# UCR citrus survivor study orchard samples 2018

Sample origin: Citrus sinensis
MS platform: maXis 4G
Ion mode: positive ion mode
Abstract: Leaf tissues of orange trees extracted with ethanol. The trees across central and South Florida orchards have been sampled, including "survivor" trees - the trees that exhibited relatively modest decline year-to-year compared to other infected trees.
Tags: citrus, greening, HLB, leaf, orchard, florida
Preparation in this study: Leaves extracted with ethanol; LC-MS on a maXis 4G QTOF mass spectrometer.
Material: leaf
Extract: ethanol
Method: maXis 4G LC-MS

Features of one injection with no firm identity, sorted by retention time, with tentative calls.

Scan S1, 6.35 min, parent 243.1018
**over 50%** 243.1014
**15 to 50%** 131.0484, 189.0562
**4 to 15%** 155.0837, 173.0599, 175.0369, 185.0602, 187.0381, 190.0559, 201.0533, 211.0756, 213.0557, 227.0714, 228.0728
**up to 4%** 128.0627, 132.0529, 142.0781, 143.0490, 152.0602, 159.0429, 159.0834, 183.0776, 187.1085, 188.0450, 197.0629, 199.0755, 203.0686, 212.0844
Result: The ion is C15H15O3+. A better scan would help confirm this.

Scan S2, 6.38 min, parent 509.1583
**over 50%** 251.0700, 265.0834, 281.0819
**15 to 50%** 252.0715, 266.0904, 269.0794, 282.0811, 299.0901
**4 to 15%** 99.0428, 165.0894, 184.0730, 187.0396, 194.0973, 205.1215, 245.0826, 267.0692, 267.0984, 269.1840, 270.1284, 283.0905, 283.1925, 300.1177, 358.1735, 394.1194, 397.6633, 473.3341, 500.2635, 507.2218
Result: Likely formula C29H26O7 ([M+Na]+, ion C29H26NaO7+).
Peak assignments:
  187.0396 C11H7O3+
  205.1215 C13H17O2+
  251.0700 C16H11O3+
  265.0834 C15H14NaO3+
  266.0904 C15H15NaO3+•
  267.0984 C15H16NaO3+
  269.0794 C16H13O4+
  299.0901 C17H15O5+

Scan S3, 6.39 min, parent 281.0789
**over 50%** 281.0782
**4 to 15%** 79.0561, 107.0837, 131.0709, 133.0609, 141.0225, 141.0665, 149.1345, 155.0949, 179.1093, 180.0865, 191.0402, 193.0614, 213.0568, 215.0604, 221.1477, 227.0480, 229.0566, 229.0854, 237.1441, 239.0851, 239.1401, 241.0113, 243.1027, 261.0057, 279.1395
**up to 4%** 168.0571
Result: Ion formula probably C15H14NaO4+. A better scan would help confirm this.

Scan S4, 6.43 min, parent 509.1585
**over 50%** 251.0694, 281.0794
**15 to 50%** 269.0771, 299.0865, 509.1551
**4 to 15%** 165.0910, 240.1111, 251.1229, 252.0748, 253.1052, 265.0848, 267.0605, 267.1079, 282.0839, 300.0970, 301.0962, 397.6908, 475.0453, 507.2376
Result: Likely formula C29H26O7 ([M+Na]+, ion C29H26NaO7+). A better scan would help confirm this.
Peak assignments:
  165.0910 C10H13O2+
  251.0694 C16H11O3+
  265.0848 C17H13O3+
  269.0771 C14H14NaO4+
  281.0794 C17H13O4+
  509.1551 C29H26NaO7+ precursor

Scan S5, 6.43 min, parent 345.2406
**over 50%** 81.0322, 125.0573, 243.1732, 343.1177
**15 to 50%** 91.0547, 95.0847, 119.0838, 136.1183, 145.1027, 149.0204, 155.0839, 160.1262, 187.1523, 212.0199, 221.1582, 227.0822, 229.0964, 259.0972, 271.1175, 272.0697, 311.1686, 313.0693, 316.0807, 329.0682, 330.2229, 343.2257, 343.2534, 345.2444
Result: Ion formula probably C20H34NaO3+. A better scan would help confirm this.

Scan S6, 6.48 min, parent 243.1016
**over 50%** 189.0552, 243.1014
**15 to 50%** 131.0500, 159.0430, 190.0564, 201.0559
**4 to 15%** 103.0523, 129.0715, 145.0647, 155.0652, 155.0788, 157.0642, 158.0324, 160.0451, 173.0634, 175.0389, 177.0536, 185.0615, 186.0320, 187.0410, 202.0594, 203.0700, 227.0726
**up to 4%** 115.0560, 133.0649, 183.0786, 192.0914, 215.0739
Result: The ion is C15H15O3+. A better scan would help confirm this.
Structure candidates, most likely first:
  Meranzin, COc1ccc2ccc(=O)oc2c1CC(O)C(C)(C)O as [M+H-2H2O]+, p=0.13
  Auraptenol, C=C(C)C(O)Cc1c(OC)ccc2ccc(=O)oc12 as [M+H-H2O]+, p=0.08
  other, p=0.79
Peak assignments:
  133.0649 C9H9O+
  145.0647 C10H9O+
  157.0642 C11H9O+
  159.0430 C10H7O2+
  175.0389 C10H7O3+
  177.0536 C10H9O3+
  189.0552 C11H9O3+
  203.0700 C12H11O3+
  243.1014 C15H15O3+ precursor

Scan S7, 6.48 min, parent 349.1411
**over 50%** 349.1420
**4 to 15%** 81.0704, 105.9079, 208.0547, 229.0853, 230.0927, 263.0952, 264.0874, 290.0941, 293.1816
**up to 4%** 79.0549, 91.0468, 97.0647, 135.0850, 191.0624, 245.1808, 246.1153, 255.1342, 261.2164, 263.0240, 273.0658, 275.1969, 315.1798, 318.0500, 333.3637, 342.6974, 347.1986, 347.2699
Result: Ion formula probably C20H22NaO4+.

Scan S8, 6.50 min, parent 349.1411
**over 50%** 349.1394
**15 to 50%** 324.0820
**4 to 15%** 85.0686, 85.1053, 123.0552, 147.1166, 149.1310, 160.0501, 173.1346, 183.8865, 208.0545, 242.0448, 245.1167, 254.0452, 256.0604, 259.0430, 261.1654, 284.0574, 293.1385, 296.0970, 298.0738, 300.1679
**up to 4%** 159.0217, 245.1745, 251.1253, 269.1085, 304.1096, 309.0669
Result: By mass alone: 147.1166 C11H15+, 123.0552 C6H7N2O+. No formula scored well. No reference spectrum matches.

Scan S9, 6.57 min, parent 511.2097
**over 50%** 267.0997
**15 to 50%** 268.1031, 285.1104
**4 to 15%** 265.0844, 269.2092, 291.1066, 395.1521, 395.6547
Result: Ion formula probably C30H32NaO6+.
Peak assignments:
  265.0844 C15H14NaO3+
  267.0997 C15H16NaO3+
  285.1104 C15H18NaO4+

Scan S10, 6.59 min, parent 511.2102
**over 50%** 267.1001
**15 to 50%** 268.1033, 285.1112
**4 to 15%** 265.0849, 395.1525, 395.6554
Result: Ion formula probably C30H32NaO6+.

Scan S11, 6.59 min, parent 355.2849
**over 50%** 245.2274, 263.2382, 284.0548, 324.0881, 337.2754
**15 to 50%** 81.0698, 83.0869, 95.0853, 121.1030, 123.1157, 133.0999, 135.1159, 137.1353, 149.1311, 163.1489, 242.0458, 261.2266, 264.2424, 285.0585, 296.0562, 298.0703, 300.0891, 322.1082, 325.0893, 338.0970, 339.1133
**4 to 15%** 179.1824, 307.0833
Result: The ion is C21H39O4+. A better scan would help confirm this.

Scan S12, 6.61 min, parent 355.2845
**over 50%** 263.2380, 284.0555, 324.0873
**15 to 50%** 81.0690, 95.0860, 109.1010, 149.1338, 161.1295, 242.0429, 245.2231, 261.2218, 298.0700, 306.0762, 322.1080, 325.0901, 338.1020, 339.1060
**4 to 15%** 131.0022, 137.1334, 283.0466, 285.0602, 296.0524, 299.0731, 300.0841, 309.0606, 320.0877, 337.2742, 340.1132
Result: The ion is C21H39O4+.

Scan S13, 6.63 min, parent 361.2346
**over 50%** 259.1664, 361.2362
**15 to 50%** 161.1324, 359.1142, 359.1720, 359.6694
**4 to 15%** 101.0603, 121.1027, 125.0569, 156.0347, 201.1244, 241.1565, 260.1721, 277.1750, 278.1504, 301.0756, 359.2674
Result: Likely formula C20H34O4 ([M+Na]+, ion C20H34NaO4+). A better scan would help confirm this.
Peak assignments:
  101.0603 C5H9O2+
  125.0569 C5H10NaO2+
  161.1324 C12H17+
  201.1244 C12H18NaO+
  241.1565 C15H22NaO+
  259.1664 C15H24NaO2+
  361.2362 C20H34NaO4+ precursor

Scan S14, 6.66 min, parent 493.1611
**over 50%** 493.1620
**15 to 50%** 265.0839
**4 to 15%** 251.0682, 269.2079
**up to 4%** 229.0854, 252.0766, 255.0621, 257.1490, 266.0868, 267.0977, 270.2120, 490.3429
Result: Likely formula C29H26O6 ([M+Na]+, ion C29H26NaO6+).
Peak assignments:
  229.0854 C14H13O3+
  251.0682 C14H12NaO3+
  255.0621 C13H12NaO4+
  265.0839 C15H14NaO3+
  493.1620 C29H26NaO6+ precursor

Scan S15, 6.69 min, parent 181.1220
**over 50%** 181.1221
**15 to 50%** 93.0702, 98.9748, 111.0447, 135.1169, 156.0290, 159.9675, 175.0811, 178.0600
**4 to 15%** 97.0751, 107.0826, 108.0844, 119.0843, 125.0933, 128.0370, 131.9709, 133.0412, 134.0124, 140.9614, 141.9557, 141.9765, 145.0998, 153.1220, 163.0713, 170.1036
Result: Likely formula C11H16O2 ([M+H]+, ion C11H17O2+).

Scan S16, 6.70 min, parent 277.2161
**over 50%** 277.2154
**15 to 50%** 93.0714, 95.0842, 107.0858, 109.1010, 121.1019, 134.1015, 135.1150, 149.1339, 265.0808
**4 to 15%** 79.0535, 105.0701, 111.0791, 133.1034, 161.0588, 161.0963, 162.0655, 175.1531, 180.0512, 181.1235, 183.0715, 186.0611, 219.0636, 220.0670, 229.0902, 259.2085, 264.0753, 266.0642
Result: The ion is C18H29O2+.

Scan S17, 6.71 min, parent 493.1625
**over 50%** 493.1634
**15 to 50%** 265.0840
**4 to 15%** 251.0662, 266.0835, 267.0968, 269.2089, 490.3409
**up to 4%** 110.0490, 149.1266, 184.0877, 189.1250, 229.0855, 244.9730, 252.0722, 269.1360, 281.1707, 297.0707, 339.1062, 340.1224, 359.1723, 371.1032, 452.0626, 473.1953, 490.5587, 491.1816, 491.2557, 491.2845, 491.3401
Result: Ion formula probably C29H26NaO6+. A better scan would help confirm this.

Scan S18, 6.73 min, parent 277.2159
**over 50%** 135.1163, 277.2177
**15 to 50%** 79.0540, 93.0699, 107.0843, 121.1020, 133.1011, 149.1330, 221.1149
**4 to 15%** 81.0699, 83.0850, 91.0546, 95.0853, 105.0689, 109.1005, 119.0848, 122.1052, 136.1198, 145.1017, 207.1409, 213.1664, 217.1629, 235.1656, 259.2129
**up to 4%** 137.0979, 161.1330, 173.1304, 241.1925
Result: Ranked ion formulas (unconfirmed): C18H29O2+ (score 0.61, explains 52%). Under C18H29O2+: assigned ions: 161.1330 C12H17+, 149.1330 C11H17+, 145.1017 C11H13+, 135.1163 C10H15+, 133.1011 C10H13+, 121.1020 C9H13+, 119.0848 C9H11+, 109.1005 C8H13+, 105.0689 C8H9+, 95.0853 C7H11+, 93.0699 C7H9+, 91.0546 C7H7+, 83.0850 C6H11+, 81.0699 C6H9+, 79.0540 C6H7+. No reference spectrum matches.

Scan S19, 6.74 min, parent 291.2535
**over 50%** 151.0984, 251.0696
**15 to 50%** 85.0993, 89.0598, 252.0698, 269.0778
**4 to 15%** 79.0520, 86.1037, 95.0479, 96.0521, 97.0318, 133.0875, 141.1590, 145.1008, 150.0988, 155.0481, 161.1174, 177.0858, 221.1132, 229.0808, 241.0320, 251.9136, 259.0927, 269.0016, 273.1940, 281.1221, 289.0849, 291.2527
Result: Ion formula probably C16H35O4+. Much of the strong signal is not assigned to this ion.
